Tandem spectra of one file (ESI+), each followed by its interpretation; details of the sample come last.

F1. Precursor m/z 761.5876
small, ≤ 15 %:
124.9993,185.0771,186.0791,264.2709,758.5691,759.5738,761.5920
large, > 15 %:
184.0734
Likely the lipid PC 34:1 (C42H82NO8P, [M+H]+). What was isolated is the M+1 isotope of that ion. Retention 9.8 min.

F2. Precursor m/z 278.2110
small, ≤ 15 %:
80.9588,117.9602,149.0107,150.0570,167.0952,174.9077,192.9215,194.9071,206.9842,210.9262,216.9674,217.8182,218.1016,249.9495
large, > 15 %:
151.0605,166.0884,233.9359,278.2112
Composition C17H28NO2+; not identified further. Much of the strong signal is not assigned to this ion. Retention 9.3 min.

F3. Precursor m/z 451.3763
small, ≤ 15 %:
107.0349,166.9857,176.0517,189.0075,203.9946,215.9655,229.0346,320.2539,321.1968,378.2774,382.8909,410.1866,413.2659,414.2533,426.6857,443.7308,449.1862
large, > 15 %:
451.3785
Ion formula probably C26H52NaO4+. Another ion of the same compound would help confirm this. Retention 11.4 min.

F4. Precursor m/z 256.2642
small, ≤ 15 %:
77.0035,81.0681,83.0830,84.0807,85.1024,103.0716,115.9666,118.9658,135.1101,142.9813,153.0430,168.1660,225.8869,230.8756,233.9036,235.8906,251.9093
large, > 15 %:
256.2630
Ion formula probably C16H34NO+. May be an in-source fragment. Retention 10.7 min.

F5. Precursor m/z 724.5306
small, ≤ 15 %:
269.2244,292.1052,362.2848 [C26H36N+],365.2625,543.5059,667.4753,720.5393,721.5439,723.0289
large, > 15 %:
146.9800,184.0725,361.2756,520.5055,542.4852,666.4882,721.5787,722.5561,724.5324
Ion formula probably C39H76NNaO7P+. Another ion of the same compound would help confirm this. Retention 9.7 min.

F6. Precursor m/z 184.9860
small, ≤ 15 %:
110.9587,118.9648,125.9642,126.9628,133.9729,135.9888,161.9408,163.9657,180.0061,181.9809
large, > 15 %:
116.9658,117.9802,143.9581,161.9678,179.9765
Likely inorganic or metal-containing ion. Retention 11.6 min.

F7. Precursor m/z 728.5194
small, ≤ 15 %:
86.0952,124.9998,146.9820 [C2H5NaO4P+],185.0780,363.2943,364.2624,545.4557,669.4447 [C35H67NaO8P+ loss of C3H9N],726.5468
large, > 15 %:
184.0732,728.5209 [C38H76NNaO8P+ (precursor)]
Ion formula probably C38H76NNaO8P+. Class: Glycerophospholipids. Retention 11.5 min.

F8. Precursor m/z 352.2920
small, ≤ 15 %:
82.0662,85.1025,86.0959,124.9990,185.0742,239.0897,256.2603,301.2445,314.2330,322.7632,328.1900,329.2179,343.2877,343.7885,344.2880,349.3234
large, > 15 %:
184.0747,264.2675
Unassigned. Retention 9.5 min.

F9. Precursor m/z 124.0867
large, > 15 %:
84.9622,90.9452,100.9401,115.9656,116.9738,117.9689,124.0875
Likely formula C6H9N3 ([M+H]+, ion C6H10N3+). Retention 9.1 min.

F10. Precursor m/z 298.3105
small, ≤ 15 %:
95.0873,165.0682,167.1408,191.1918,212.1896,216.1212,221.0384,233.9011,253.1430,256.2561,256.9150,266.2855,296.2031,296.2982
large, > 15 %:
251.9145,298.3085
Ion formula probably C19H40NO+. Retention 11.7 min.

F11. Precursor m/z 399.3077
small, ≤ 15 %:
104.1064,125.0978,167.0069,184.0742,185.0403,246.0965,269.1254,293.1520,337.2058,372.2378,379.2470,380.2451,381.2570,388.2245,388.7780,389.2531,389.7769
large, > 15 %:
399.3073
Unknown. Retention 8.9 min.

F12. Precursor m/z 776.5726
small, ≤ 15 %:
109.1020,124.9999 [C2H6O4P+],185.0766,364.2578,387.2928,390.2794,413.3015,605.5479,635.5433,638.5359,693.9857,772.5641,773.5167,773.5811,774.5460,774.6012
large, > 15 %:
184.0737 [C5H15NO4P+],776.5769 [C42H83NO9P+ (precursor)]
A weak lead: PC 34:1;O, C42H82NO9P, [M+H]+. Retention 11.2 min.

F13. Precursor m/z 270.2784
small, ≤ 15 %:
134.9964,171.1803,178.8930,228.0118,228.1245,228.1756,229.2366,233.0048,241.0830
large, > 15 %:
228.2314 [C14H30NO+ loss of C3H6],270.2779 [C17H36NO+ (precursor)]
Likely formula C17H35NO ([M+H]+, ion C17H36NO+). This scan alone may not settle the call. Retention 9.5 min.

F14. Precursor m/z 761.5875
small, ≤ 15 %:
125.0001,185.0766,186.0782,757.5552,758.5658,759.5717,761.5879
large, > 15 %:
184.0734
A weak lead: PC 34:1, C42H82NO8P, [M+H]+. What was isolated is the M+1 isotope of that ion. Retention 10.7 min.

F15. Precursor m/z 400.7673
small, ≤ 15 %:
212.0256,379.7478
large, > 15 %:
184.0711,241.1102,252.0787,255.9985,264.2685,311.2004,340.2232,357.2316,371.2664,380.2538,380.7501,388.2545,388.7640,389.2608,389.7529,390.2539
Unknown. Retention 9.1 min.

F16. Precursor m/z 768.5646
small, ≤ 15 %:
93.0704 [C7H9+],147.1153 [C11H15+],164.0113 [C4H7NO4P+],185.0748,341.2670 [C20H37O4+],363.2911,567.1155,584.6722,625.5228,626.5233,628.5366,629.5455,736.0120,752.6153,766.5546
large, > 15 %:
184.0731 [C5H15NO4P+],627.5364,768.5761
A weak lead: SM 37:6;O3, C42H75N2O7P, [M+NH4]+. Retention 10.6 min.

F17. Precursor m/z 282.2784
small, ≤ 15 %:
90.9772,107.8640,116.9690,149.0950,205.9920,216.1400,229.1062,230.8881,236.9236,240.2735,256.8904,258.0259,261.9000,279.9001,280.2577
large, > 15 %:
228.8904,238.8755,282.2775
Ion formula probably C18H36NO+. This scan alone may not settle the call. Retention 10.9 min.

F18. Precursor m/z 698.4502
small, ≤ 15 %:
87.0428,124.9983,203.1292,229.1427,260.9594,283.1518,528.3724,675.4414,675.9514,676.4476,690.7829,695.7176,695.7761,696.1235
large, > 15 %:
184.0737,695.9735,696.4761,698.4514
Unknown. Retention 11.6 min.

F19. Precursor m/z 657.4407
small, ≤ 15 %:
149.0600 [C9H9O2+],260.1706,528.3170,545.2708
large, > 15 %:
163.1130,219.1808,259.1697 [C17H23O2+],267.1207 [C14H19O5+],323.1859 [C18H27O5+],324.1871,415.1778 [C23H27O7+],433.1829 [C23H29O8+],471.2433,489.2523,490.2472,527.3010 [C31H43O7+ loss of C8H18O],545.3159,546.3155
Tentatively CC(C)(C)c1cc(CCC(=O)OCC(CO)(CO)COC(=O)CCc2cc(C(C)(C)C)c(O)c(C(C)(C)C)c2)cc(C(C)(C)C)c1O (C39H60O8, [M+H]+). This scan alone may not settle the call. Retention 9.7 min.
Candidates for C39H60O8 [M+H]+, with the chance of each: CC(C)(C)c1cc(CCC(=O)OCC(CO)(CO)COC(=O)CCc2cc(C(C)(C)C)c(O)c(C(C)(C)C)c2)cc(C(C)(C)C)c1O (50%); CC(C)(C)c1cc(CCC(=O)OCC(C)(COC(=O)CCc2cc(C(C)(C)C)c(O)c(C(C)(C)C)c2)C(O)O)cc(C(C)(C)C)c1O (5%); none of these (45%)

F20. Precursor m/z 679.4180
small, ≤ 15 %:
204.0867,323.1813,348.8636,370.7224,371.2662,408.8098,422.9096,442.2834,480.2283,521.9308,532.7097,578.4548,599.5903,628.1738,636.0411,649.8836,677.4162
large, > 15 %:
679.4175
Ion formula probably C39H60NaO8+. Another ion of the same compound would help confirm this. Retention 9.7 min.

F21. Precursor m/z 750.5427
small, ≤ 15 %:
81.0687 [C6H9+],125.0002 [C2H6O4P+],146.9861,185.0761,330.2880,387.2908,388.2759,609.5318,613.5449,746.5864,747.4815,748.5397,748.5809,748.6169
large, > 15 %:
184.0746 [C12H10NO+],361.2731 [C23H37O3+],747.5759,750.5472 [C43H77NO7P+ (precursor)]
Ion formula probably C43H77NO7P+. Class: Glycerophospholipids. Retention 10.4 min.

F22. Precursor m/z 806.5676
small, ≤ 15 %:
125.0016,146.9803,184.0331,185.0768,265.9898,547.4702,548.5494,549.4855 [C35H65O4+],623.5064,624.5052,627.5325 [C41H71O4+ loss of C5H10NO4P],665.5394,748.4697,803.5612,804.5585,804.6205
large, > 15 %:
184.0733 [C5H15NO4P+],806.5704 [C46H81NO8P+ (precursor)]
Likely formula C46H80NO8P ([M+H]+, ion C46H81NO8P+). Class: Glycerophospholipids. Retention 10.6 min.

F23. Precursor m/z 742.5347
small, ≤ 15 %:
308.2938 [C20H38NO+],453.5526,503.2719 [C25H44O8P+],520.5081 [C34H66NO2+],532.1990,540.1781,562.0529,580.1740,599.5362 [C40H71O3+ loss of CH6NO5P],603.5226,615.8019,666.4336,707.7911,714.2812
large, > 15 %:
184.0729 [C5H15NO4P+],601.5242,602.5182,742.5458
Ion formula probably C41H77NO8P+. Class: Glycerophospholipids. Retention 9.1 min.

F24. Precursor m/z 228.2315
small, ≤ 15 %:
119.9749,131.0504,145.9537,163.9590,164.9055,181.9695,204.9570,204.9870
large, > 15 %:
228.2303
Ion formula probably C14H30NO+. This scan alone may not settle the call. Retention 9.3 min.

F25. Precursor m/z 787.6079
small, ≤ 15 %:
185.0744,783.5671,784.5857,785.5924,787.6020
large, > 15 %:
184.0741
Ion formula probably C44H85NO8P+. What was isolated is the M+1 isotope of that ion. Retention 10.4 min.

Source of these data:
Instrument: maXis
Run type: blank
Title: CalTech murine model autism study
Keywords: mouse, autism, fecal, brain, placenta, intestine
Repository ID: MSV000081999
